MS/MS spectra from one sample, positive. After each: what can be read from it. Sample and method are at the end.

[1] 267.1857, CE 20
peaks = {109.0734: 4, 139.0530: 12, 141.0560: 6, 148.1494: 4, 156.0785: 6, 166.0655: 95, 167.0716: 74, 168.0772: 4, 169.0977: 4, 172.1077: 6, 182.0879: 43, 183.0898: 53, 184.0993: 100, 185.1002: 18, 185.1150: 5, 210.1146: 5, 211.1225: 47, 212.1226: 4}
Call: Ion C18H23N2+, likely [M+H]+ of C18H22N2; structure open. A better scan would help confirm this. Retention time: 48 s.
Peaks: 166.0655 C12H8N+; 184.0993 C12H12N2+•; 211.1225 C14H15N2+ (C4H8 lost)

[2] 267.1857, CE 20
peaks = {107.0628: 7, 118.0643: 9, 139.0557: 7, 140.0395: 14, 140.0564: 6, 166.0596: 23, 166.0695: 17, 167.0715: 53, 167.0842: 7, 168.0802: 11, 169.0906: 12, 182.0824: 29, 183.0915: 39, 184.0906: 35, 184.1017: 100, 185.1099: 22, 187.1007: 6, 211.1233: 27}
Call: Ion formula C18H23N2+; adduct and structure open. A better scan would help confirm this. Much of the strong signal is not assigned to this ion. Retention time: 48 s.

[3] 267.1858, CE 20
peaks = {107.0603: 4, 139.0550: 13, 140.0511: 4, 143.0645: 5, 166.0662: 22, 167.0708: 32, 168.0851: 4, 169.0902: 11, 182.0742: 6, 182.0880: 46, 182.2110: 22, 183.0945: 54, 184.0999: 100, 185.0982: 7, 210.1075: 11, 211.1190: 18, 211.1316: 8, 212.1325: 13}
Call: Ion formula C18H23N2+; adduct and structure open. A better scan would help confirm this. Much of the strong signal is not assigned to this ion. Retention time: 48 s.

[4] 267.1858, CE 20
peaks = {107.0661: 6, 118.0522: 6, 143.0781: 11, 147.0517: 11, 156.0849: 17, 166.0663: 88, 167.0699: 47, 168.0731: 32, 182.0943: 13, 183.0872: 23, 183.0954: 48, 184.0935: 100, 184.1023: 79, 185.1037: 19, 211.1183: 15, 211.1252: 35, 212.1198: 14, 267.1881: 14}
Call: Ion C18H23N2+, likely [M+H]+ of C18H22N2; structure open. Much of the strong signal is not assigned to this ion. Retention time: 48 s.

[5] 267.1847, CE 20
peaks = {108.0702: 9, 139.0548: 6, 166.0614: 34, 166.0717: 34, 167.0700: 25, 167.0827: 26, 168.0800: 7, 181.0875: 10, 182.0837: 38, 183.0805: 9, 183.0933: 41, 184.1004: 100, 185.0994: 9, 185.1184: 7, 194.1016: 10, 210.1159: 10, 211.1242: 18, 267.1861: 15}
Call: Ion C18H23N2+, likely [M+H]+ of C18H22N2; structure open. Retention time: 49 s.
Peaks: 139.0548 C11H7+; 168.0800 C12H10N+ (C6H13N lost); 181.0875 C13H11N+•; 182.0837 C12H10N2+•; 184.1004 C12H12N2+•; 210.1159 C14H14N2+•; 211.1242 C14H15N2+ (C4H8 lost); 267.1861 precursor

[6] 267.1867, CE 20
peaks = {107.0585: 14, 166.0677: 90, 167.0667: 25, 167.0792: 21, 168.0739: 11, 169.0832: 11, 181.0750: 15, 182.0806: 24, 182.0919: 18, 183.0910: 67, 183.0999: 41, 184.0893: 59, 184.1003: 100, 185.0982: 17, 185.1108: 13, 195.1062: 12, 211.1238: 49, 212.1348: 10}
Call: Losses from the precursor: C4H8 to 211.1238. Retention time: 49 s.

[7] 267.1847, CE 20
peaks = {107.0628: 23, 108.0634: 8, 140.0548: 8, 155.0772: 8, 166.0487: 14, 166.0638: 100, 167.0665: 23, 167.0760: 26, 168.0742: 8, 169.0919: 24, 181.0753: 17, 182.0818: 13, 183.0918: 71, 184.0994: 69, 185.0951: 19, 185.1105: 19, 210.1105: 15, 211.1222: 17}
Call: Ion formula C18H23N2+; adduct and structure open. A better scan would help confirm this. Retention time: 50 s.

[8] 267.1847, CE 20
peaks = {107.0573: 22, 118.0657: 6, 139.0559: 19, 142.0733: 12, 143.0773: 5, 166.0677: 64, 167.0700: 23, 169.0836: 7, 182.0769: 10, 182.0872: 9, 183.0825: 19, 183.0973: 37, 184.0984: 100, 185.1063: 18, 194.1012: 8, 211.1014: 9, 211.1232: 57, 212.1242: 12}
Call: Ion C18H23N2+, likely [M+H]+ of C18H22N2; structure open. Much of the strong signal is not assigned to this ion. Retention time: 50 s.

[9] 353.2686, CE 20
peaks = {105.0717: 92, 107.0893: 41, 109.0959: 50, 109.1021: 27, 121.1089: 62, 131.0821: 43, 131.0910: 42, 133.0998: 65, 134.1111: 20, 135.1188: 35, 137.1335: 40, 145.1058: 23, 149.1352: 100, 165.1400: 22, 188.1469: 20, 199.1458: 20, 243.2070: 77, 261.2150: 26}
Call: Best ion formula, uncertain: C21H37O4+. Much of the strong signal is not assigned to this ion. Retention time: 88 s.

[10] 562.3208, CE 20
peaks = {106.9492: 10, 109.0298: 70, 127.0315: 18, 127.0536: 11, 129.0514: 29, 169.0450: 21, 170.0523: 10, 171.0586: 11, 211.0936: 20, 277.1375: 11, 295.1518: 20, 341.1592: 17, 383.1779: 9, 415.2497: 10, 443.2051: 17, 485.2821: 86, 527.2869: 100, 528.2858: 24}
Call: Losses from the precursor: H2O + NH3 to 527.2869. Fragments with one fitting formula: 127.0536 C10H7+. Retention time: 88 s.

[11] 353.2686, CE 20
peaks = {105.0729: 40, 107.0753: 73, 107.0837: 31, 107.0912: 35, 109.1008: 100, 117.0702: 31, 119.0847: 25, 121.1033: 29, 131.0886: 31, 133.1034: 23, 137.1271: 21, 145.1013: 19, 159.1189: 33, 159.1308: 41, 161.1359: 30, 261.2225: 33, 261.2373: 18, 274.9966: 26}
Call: Best ion formula, uncertain: C21H37O4+. Much of the strong signal is not assigned to this ion. Retention time: 88 s.

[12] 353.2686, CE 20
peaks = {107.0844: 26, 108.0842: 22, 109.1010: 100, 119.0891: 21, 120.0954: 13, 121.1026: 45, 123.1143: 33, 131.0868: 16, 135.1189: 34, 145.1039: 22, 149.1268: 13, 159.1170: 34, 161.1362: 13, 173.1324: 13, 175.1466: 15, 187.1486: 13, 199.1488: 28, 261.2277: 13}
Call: Ion formula C21H37O4+; adduct and structure open. Retention time: 89 s.

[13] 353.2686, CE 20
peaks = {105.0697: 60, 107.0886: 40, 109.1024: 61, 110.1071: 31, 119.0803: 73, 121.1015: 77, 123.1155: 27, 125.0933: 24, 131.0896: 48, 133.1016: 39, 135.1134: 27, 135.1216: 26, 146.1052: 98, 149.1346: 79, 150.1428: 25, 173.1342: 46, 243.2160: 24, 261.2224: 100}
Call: Best ion formula, uncertain: C21H37O4+. Much of the strong signal is not assigned to this ion. Retention time: 90 s.

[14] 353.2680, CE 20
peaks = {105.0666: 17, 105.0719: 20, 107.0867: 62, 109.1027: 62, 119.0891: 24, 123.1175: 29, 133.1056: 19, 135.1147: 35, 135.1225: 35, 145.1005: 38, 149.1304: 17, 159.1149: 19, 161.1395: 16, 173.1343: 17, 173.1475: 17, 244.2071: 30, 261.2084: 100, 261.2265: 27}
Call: Ion formula C21H37O4+; adduct and structure open. A better scan would help confirm this. Much of the strong signal is not assigned to this ion. Retention time: 91 s.

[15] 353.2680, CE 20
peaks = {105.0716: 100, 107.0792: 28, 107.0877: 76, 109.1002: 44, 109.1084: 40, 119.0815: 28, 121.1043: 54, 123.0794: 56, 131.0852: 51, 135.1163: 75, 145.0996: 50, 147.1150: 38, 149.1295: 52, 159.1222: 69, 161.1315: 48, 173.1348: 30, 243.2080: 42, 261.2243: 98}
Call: Ion formula C21H37O4+; adduct and structure open. Much of the strong signal is not assigned to this ion. Retention time: 91 s.

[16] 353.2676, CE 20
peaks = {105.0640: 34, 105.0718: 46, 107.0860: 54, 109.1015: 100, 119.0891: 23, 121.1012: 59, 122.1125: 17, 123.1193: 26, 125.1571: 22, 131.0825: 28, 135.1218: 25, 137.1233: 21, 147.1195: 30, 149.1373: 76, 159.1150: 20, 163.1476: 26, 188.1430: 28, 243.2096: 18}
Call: Ion formula C21H37O4+; adduct and structure open. Much of the strong signal is not assigned to this ion. Retention time: 92 s.

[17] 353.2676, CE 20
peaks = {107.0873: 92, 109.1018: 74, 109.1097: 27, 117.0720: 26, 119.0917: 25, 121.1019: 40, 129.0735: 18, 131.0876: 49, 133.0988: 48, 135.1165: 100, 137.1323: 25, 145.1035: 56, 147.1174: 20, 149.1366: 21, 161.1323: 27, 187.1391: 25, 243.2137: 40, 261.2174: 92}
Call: Ion formula C21H37O4+; adduct and structure open. A better scan would help confirm this. Much of the strong signal is not assigned to this ion. Retention time: 92 s.

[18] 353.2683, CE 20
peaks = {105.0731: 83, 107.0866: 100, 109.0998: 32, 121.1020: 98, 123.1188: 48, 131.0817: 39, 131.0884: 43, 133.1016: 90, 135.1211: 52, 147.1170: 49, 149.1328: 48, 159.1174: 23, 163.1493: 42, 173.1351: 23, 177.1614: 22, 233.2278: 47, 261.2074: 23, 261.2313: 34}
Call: Best ion formula, uncertain: C21H37O4+. Much of the strong signal is not assigned to this ion. Retention time: 93 s.

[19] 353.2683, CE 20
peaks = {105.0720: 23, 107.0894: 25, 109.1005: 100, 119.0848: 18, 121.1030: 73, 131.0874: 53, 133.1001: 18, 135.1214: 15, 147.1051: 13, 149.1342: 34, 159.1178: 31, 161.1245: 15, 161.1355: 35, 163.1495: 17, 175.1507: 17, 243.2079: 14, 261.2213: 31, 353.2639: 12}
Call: Ion formula C21H37O4+; adduct and structure open. Much of the strong signal is not assigned to this ion. Retention time: 93 s.

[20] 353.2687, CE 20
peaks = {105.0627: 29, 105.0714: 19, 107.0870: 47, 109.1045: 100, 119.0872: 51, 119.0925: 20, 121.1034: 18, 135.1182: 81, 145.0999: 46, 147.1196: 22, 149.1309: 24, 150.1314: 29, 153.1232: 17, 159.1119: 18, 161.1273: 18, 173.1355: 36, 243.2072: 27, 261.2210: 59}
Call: Ion formula C21H37O4+; adduct and structure open. A better scan would help confirm this. Much of the strong signal is not assigned to this ion. Retention time: 94 s.

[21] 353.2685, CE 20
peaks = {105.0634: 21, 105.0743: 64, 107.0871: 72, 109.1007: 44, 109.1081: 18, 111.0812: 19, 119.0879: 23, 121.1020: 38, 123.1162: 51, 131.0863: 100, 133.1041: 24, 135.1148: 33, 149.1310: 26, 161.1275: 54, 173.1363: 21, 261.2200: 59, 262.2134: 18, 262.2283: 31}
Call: Best ion formula, uncertain: C21H37O4+. A better scan would help confirm this. Retention time: 96 s.

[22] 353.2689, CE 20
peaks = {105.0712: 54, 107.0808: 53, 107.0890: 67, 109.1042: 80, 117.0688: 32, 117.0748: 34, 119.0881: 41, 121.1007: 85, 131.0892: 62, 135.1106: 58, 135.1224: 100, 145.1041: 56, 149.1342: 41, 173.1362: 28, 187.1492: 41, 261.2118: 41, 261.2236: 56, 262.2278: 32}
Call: Ion formula C21H37O4+; adduct and structure open. A better scan would help confirm this. Much of the strong signal is not assigned to this ion. Retention time: 96 s.

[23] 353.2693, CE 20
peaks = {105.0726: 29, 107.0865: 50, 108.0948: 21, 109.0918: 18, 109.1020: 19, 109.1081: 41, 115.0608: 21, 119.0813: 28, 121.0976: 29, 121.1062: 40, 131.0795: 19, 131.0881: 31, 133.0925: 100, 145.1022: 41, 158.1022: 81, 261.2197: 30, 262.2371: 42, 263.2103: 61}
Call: Ion formula C21H37O4+; adduct and structure open. A better scan would help confirm this. Much of the strong signal is not assigned to this ion. Retention time: 98 s.

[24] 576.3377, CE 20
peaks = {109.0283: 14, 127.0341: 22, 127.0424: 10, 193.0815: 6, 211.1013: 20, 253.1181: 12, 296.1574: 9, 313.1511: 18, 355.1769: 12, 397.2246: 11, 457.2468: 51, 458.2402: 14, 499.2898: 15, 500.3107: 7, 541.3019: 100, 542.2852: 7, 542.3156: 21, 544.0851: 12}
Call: Losses from the precursor: H2O + NH3 to 541.3019. Retention time: 102 s.

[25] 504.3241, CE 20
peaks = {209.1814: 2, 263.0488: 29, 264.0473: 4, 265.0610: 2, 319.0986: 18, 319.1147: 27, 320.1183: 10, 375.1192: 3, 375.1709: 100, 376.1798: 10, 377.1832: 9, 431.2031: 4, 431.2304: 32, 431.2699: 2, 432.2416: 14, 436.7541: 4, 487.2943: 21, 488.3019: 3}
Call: Tentatively CC(C)(C)c1cc2c(c(C(C)(C)C)c1)OP(=O)(O)Oc1c(cc(C(C)(C)C)cc1C(C)(C)C)C2 (C29H43O4P, [M+NH4]+). Retention time: 107 s.
Peaks: 375.1709 C21H28O4P+; 432.2416 C25H37O4P+•; 487.2943 C29H44O4P+ (NH3 lost)
Ranked candidates for C29H43O4P [M+NH4]+: CC(C)(C)c1cc2c(c(C(C)(C)C)c1)OP(=O)(O)Oc1c(cc(C(C)(C)C)cc1C(C)(C)C)C2 (0.60); other (0.40)

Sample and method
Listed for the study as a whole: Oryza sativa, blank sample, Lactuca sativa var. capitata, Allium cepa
Instrument: Waters Xevo G2 Q-Tof
Sample: tissue: leaf, stem; growth med: soil (promix and vermiculite); organism: Cichorium intybus; cultivar: Trevino
Title: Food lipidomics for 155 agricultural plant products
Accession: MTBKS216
